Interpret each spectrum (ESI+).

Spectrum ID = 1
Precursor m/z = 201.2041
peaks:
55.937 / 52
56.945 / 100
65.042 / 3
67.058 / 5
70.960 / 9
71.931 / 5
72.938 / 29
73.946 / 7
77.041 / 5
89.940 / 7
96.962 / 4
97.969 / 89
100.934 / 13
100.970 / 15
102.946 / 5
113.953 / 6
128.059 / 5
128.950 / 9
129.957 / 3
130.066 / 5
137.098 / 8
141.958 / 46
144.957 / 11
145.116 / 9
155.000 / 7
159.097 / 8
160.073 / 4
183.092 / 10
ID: Tentative composition C12H26NO+. The selected precursor is its M+1 isotope peak. Eluted at 29.0 min.

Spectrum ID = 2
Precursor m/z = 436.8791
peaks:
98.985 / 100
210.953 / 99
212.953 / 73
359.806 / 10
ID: Likely inorganic or metal-containing ion. Estimated probability 0.80. Eluted at 29.0 min.

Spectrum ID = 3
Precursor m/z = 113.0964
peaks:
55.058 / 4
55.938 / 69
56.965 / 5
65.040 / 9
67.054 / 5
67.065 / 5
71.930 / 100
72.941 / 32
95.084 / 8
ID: Likely inorganic or metal-containing ion. Estimated probability 0.80. Eluted at 28.6 min.

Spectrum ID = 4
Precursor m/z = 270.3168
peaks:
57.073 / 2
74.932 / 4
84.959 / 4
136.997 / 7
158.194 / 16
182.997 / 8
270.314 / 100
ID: Tentative composition C18H40N+. This scan alone may not settle the call. Eluted at 28.8 min.

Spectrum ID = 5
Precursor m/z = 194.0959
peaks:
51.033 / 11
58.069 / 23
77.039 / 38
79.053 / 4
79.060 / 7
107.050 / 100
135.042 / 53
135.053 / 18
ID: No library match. Formula: undetermined. Fragments with one fitting formula: 77.039 C6H5+. Eluted at 28.7 min.

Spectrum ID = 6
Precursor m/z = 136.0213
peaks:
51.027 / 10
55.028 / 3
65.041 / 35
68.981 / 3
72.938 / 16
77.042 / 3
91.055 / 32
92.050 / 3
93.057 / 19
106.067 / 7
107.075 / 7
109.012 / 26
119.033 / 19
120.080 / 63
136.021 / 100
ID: Tentative composition C7H6NS+. The call may need more than this one scan. Much of the strong signal is not assigned to this ion. Eluted at 28.6 min.

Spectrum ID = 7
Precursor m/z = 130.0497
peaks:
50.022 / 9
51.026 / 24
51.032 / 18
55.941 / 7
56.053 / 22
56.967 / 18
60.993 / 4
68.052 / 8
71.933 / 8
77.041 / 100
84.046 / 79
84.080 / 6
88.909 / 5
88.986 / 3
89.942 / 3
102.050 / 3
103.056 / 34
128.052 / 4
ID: The ion is C5H8NO3+. Eluted at 28.7 min.

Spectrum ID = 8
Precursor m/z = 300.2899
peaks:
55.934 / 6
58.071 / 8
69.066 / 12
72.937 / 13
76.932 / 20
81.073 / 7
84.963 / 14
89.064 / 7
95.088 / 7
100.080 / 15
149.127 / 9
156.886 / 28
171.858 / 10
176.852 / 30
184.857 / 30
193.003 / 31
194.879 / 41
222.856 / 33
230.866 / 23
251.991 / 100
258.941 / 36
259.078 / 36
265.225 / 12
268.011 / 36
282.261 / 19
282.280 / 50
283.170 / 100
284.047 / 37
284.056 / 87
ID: Tentative composition C18H38NO2+. Much of the strong signal is not assigned to this ion. Eluted at 29.0 min.

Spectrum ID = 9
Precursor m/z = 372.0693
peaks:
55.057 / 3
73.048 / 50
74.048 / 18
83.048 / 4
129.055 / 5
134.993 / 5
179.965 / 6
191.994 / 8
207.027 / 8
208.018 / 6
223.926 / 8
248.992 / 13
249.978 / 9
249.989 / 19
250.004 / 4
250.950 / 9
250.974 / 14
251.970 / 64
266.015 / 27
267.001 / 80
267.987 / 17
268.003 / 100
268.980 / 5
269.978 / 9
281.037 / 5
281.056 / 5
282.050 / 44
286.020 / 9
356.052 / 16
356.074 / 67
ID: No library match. Formula: undetermined. Eluted at 28.6 min.

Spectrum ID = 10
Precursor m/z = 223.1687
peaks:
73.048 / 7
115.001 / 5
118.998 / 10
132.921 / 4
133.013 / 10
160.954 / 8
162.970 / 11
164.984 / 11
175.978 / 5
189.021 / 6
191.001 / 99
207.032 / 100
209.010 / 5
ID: Tentative composition C14H23O2+. The call may need more than this one scan. Much of the strong signal is not assigned to this ion. Eluted at 28.8 min.

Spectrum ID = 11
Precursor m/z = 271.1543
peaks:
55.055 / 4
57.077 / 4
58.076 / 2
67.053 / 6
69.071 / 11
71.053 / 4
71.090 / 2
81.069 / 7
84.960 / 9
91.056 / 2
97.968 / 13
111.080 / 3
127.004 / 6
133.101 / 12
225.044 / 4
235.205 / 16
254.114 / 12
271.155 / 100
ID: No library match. Formula: undetermined. Fragments with one fitting formula: 133.101 C10H13+, 81.069 C6H9+, 69.071 C5H9+, 55.055 C4H7+. Eluted at 28.7 min.

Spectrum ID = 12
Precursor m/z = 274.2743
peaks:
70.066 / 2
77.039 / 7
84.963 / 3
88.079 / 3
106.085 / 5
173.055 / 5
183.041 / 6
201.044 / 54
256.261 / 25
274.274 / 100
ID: Tentative composition C16H36NO2+. The call may need more than this one scan. Eluted at 28.7 min.

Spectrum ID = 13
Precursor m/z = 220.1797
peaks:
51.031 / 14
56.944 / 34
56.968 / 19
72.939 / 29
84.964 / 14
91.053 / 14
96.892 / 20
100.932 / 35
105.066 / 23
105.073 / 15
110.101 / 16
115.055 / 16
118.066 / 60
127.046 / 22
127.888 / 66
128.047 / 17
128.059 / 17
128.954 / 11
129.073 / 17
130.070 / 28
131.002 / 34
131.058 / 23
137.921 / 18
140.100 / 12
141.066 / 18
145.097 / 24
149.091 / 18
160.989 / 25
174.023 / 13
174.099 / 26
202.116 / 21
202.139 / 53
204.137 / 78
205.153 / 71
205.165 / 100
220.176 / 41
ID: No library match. Formula: undetermined. Fragments with one fitting formula: 118.066 C8H8N+. Eluted at 28.7 min.

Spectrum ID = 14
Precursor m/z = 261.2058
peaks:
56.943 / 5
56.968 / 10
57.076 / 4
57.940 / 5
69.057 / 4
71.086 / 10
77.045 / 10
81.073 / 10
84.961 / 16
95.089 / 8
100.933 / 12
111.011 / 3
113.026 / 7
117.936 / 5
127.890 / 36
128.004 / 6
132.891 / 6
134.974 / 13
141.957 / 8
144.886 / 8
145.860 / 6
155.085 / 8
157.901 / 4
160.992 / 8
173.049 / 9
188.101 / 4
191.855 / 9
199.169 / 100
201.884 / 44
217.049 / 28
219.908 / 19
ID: Ion C14H29O4+, likely [M+H]+ of C14H28O4; structure open. Much of the strong signal is not assigned to this ion. Eluted at 29.1 min.

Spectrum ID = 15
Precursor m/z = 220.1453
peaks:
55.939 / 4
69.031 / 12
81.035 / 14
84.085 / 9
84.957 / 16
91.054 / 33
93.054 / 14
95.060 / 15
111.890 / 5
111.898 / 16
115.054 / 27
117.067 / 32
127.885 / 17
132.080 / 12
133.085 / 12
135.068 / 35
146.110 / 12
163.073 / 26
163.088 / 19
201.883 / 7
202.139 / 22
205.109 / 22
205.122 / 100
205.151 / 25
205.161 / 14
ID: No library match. Formula: undetermined. Fragments with one fitting formula: 115.054 C9H7+, 91.054 C7H7+. Possible markers: 91.054 (benzyl or tropylium). Eluted at 28.9 min.

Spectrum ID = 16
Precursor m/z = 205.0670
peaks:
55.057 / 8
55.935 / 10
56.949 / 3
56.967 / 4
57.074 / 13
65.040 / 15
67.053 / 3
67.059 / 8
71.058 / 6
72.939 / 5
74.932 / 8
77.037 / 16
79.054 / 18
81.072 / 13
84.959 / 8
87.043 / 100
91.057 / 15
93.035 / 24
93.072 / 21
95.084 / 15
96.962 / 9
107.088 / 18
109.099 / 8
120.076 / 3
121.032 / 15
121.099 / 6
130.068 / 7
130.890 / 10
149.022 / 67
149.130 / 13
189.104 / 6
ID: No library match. Formula: undetermined. Fragments with one fitting formula: 79.054 C6H7+. Eluted at 28.8 min.

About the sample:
Source given for the study: vinegar
Mass spectrometer: Agilent 5977B,  TripleTOF5600
Material: commercial vinegar
Data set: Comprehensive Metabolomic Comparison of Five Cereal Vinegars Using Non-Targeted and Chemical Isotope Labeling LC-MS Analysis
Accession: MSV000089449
